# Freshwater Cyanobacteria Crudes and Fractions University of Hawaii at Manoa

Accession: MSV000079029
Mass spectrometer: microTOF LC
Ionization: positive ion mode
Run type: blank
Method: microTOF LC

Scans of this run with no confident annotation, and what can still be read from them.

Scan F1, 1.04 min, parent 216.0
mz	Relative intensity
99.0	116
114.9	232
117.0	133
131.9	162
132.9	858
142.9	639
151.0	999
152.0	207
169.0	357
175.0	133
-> Likely inorganic or metal-containing ion.

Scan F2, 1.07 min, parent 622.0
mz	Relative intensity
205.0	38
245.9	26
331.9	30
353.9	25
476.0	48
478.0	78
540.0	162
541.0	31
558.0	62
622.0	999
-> Likely inorganic or metal-containing ion.

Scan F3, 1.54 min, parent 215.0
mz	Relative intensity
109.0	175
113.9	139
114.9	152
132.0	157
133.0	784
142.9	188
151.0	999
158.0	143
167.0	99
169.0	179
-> Likely inorganic or metal-containing ion.

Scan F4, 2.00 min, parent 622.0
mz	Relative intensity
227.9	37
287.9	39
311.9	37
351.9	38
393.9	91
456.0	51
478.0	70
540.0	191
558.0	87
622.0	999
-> Likely inorganic or metal-containing ion.

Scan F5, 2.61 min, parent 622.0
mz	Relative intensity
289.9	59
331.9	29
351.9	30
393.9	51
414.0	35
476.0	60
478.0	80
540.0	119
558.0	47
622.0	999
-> Likely inorganic or metal-containing ion.

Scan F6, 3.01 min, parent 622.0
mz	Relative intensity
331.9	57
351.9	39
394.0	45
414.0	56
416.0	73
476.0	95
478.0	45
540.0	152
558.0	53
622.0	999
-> Likely inorganic or metal-containing ion.

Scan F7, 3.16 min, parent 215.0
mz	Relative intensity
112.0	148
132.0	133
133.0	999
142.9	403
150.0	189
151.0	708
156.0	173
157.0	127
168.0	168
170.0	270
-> Likely inorganic or metal-containing ion.

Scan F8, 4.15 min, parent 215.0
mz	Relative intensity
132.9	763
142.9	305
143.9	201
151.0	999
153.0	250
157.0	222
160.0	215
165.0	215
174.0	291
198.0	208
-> Likely inorganic or metal-containing ion.

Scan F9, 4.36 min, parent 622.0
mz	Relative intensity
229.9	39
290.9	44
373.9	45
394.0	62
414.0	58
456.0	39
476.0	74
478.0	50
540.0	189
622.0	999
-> Likely inorganic or metal-containing ion.

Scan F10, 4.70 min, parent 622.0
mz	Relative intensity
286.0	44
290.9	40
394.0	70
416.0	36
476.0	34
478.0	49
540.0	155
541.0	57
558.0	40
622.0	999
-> Likely inorganic or metal-containing ion.

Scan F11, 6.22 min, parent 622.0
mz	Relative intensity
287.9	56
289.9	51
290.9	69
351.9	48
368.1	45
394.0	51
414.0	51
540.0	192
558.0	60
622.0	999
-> Likely inorganic or metal-containing ion.

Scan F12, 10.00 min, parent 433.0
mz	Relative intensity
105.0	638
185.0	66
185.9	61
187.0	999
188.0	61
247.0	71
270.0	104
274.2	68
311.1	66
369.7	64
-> Likely inorganic or metal-containing ion.

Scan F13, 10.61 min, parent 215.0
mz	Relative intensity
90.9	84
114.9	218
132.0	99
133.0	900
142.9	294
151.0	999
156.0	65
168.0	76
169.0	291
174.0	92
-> Likely inorganic or metal-containing ion.
